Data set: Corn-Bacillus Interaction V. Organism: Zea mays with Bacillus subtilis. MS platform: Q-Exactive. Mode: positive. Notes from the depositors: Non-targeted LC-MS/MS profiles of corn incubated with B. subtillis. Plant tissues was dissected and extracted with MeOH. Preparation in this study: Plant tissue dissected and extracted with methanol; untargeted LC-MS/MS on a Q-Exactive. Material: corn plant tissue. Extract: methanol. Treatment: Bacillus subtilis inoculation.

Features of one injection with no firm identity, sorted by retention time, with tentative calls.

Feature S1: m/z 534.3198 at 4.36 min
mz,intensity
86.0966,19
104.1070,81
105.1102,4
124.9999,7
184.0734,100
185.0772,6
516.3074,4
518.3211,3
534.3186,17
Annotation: Likely the lipid PC 18:2 (C26H48NO8P, [M+H]+).
Assigned peaks: m/z 86.0966 C5H12N+ | m/z 104.1070 C5H14NO+ | m/z 124.9999 C2H6O4P+ | m/z 184.0734 C5H15NO4P+ | m/z 516.3074 C26H47NO7P+ (H2O lost) | m/z 534.3186 C26H49NO8P+ precursor

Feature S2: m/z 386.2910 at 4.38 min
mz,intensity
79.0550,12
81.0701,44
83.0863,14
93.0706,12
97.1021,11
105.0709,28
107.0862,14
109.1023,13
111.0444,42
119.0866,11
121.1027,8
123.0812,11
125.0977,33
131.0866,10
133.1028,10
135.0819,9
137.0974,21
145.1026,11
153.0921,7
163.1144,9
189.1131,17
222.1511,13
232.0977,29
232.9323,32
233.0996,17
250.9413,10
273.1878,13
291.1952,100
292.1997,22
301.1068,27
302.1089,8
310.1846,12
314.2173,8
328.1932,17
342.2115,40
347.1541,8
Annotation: Tentative composition C21H40NO5+. This scan alone may not settle the call.
Assigned peaks: m/z 79.0550 C6H7+ | m/z 81.0701 C6H9+ | m/z 83.0863 C6H11+ | m/z 93.0706 C7H9+ | m/z 97.1021 C7H13+ | m/z 105.0709 C8H9+ | m/z 107.0862 C8H11+ | m/z 111.0444 C6H7O2+ | m/z 119.0866 C9H11+ | m/z 123.0812 C8H11O+ | m/z 131.0866 C10H11+ | m/z 189.1131 C9H17O4+ | m/z 291.1952 C18H27O3+ (C3H13NO2 lost)

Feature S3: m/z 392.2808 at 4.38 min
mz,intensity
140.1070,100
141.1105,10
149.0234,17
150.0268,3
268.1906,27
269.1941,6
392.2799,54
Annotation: Ranked ion formulas (unconfirmed): C23H38NO4+ (76% of fragment height).

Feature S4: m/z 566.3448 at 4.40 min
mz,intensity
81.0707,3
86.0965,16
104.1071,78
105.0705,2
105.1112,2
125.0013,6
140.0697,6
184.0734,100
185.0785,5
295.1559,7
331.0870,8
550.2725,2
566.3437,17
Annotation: Tentatively the lipid PC 19:1;O (C27H52NO9P, [M+H]+). This scan alone may not settle the call.
Assigned peaks: m/z 86.0965 C5H12N+ | m/z 104.1071 C5H14NO+ | m/z 140.0697 C7H10NO2+ | m/z 184.0734 C5H15NO4P+ | m/z 566.3437 C27H53NO9P+ precursor

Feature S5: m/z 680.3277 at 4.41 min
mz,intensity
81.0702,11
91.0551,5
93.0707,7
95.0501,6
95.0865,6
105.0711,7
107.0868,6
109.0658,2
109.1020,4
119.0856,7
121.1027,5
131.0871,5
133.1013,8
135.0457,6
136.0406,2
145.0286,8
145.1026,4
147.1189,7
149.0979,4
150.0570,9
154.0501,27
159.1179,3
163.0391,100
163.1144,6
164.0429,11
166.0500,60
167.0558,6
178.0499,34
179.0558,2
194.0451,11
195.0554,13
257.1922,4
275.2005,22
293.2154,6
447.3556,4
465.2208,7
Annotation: By mass alone: 133.1013 C10H13+, 119.0856 C9H11+, 95.0865 C7H11+, 95.0501 C6H7O+, 93.0707 C7H9+, 81.0702 C6H9+.

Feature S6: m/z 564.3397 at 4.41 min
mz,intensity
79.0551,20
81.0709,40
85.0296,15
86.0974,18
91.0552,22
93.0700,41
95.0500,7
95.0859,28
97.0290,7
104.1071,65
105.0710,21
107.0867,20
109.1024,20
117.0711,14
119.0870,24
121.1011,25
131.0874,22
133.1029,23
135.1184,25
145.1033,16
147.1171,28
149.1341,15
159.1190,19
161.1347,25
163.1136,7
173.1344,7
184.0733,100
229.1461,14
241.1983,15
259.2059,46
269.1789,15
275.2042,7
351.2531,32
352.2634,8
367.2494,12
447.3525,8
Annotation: By mass alone: 147.1171 C11H15+, 121.1011 C9H13+, 104.1071 C5H14NO+, 97.0290 C5H5O2+, 95.0859 C7H11+, 95.0500 C6H7O+, 93.0700 C7H9+, 91.0552 C7H7+, 86.0974 C5H12N+, 81.0709 C6H9+, 79.0551 C6H7+. Often a marker: 104.1071 (choline), 91.0552 (benzyl or tropylium); isomers are possible.

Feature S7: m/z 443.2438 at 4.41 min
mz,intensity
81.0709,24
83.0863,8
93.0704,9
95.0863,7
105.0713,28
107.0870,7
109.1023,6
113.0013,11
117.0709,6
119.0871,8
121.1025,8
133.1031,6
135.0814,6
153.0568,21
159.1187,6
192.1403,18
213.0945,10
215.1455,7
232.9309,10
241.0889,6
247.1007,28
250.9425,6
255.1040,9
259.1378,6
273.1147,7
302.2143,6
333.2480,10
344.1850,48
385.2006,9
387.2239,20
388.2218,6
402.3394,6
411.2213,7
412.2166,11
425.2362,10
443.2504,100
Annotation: By mass alone: 135.0814 C9H11O+, 117.0709 C9H9+, 109.1023 C8H13+, 95.0863 C7H11+, 93.0704 C7H9+, 83.0863 C6H11+, 81.0709 C6H9+.

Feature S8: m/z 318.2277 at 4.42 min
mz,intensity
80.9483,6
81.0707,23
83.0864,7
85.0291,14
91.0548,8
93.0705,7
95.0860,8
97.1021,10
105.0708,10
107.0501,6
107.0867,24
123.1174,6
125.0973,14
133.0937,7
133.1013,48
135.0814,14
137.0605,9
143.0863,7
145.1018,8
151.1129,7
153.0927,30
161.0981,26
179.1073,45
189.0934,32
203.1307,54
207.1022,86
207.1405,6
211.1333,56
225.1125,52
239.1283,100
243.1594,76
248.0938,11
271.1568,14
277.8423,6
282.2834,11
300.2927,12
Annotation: By mass alone: 145.1018 C11H13+, 143.0863 C11H11+, 123.1174 C9H15+, 107.0501 C7H7O+, 105.0708 C8H9+, 97.1021 C7H13+, 95.0860 C7H11+, 93.0705 C7H9+, 91.0548 C7H7+, 85.0291 C4H5O2+, 83.0864 C6H11+, 81.0707 C6H9+.

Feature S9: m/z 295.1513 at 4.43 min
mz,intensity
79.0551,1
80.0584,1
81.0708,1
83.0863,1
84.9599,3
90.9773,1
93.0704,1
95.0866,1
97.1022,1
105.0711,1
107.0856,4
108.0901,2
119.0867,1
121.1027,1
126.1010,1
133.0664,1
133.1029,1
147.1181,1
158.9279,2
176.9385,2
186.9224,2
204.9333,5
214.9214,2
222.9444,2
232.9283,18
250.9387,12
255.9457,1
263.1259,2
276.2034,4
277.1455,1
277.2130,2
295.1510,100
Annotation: C14H24NaO5+; most likely C14H24O5 as [M+Na]+. No structure assigned.

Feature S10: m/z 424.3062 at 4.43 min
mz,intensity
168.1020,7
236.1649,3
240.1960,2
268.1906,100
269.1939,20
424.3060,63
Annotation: Ranked ion formulas (unconfirmed): C24H42NO5+ (74% of fragment height). Under C24H42NO5+: assigned ions: 268.1906 C15H26NO3+, 168.1020 C9H14NO2+.

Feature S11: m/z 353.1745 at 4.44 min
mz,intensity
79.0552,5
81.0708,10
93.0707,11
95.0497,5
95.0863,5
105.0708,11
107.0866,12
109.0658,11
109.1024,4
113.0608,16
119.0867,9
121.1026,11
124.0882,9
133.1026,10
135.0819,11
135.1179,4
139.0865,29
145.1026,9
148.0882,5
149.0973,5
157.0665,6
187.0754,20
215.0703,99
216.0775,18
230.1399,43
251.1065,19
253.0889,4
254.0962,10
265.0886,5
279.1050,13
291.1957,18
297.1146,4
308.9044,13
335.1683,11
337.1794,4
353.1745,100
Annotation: Tentative composition C22H25O4+.
Assigned peaks: m/z 79.0552 C6H7+ | m/z 81.0708 C6H9+ | m/z 93.0707 C7H9+ | m/z 95.0497 C6H7O+ | m/z 95.0863 C7H11+ | m/z 105.0708 C8H9+ | m/z 107.0866 C8H11+ | m/z 109.0658 C7H9O+ | m/z 135.1179 C10H15+ | m/z 187.0754 C12H11O2+ | m/z 215.0703 C13H11O3+ | m/z 216.0775 C13H12O3+• | m/z 251.1065 C17H15O2+ | m/z 353.1745 C22H25O4+ precursor

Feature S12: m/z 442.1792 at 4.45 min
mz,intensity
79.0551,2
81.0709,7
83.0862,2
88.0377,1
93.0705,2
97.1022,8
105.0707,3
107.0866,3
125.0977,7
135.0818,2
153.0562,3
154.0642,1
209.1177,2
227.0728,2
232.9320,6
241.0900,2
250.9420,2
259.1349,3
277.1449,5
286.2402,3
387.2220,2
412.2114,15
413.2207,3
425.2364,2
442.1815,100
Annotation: By mass alone: 107.0866 C8H11+, 105.0707 C8H9+, 97.1022 C7H13+, 93.0705 C7H9+, 83.0862 C6H11+, 81.0709 C6H9+, 79.0551 C6H7+.

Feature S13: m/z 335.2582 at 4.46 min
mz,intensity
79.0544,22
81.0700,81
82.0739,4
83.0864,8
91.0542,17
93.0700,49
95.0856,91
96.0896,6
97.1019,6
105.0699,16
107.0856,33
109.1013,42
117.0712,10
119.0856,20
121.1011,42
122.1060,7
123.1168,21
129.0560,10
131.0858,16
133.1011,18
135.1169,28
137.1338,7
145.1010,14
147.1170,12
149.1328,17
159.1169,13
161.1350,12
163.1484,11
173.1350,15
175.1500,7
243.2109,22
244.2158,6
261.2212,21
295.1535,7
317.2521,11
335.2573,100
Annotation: Tentatively the lipid MG 18:3 (C21H36O4, [M+H-H2O]+).
Assigned peaks: m/z 79.0544 C6H7+ | m/z 81.0700 C6H9+ | m/z 83.0864 C6H11+ | m/z 91.0542 C7H7+ | m/z 93.0700 C7H9+ | m/z 95.0856 C7H11+ | m/z 97.1019 C7H13+ | m/z 105.0699 C8H9+ | m/z 107.0856 C8H11+ | m/z 109.1013 C8H13+ | m/z 119.0856 C9H11+ | m/z 121.1011 C9H13+ | m/z 123.1168 C9H15+ | m/z 131.0858 C10H11+ | m/z 133.1011 C10H13+ | m/z 135.1169 C10H15+ | m/z 145.1010 C11H13+ | m/z 147.1170 C11H15+ | m/z 149.1328 C11H17+ | m/z 159.1169 C12H15+ | m/z 163.1484 C12H19+ | m/z 243.2109 C18H27+ (C3H8O3 lost) | m/z 261.2212 C18H29O+ (C3H6O2 lost) | m/z 335.2573 C21H35O3+ precursor

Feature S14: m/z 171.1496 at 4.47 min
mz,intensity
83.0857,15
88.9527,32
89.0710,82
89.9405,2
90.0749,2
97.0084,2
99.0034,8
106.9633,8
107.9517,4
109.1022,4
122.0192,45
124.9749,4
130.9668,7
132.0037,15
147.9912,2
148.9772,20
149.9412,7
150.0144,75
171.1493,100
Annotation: Tentative composition C9H19N2O+. This spectrum alone may not be enough to confirm it.

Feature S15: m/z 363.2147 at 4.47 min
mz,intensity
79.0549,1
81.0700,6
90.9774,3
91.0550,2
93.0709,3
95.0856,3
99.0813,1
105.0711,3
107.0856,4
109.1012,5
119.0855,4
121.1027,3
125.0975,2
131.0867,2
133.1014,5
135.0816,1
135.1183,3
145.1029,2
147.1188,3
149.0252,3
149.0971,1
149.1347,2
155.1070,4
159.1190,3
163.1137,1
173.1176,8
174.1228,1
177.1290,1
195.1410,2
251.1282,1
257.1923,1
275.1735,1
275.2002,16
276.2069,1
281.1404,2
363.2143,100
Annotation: C19H32NaO5+; most likely C19H32O5 as [M+Na]+. No structure assigned. This scan alone may not settle the call.
Assigned peaks: m/z 79.0549 C6H7+ | m/z 81.0700 C6H9+ | m/z 91.0550 C7H7+ | m/z 93.0709 C7H9+ | m/z 95.0856 C7H11+ | m/z 99.0813 C6H11O+ | m/z 107.0856 C8H11+ | m/z 109.1012 C8H13+ | m/z 119.0855 C9H11+ | m/z 133.1014 C10H13+ | m/z 149.0971 C10H13O+ | m/z 155.1070 C9H15O2+ | m/z 173.1176 C9H17O3+ | m/z 251.1282 C14H19O4+ | m/z 275.2002 C18H27O2+ (CH5NaO3 lost) | m/z 363.2143 C19H32NaO5+ precursor

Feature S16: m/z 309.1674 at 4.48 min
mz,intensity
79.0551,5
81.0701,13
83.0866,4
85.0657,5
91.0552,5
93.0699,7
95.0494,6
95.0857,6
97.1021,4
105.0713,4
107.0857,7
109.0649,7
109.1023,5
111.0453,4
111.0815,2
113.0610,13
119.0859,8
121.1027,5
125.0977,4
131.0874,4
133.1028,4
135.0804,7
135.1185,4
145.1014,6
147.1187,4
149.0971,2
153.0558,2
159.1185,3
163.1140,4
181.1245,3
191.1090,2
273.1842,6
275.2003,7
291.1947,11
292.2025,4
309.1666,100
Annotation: C15H26NaO5+; most likely C15H26O5 as [M+Na]+. No structure assigned.
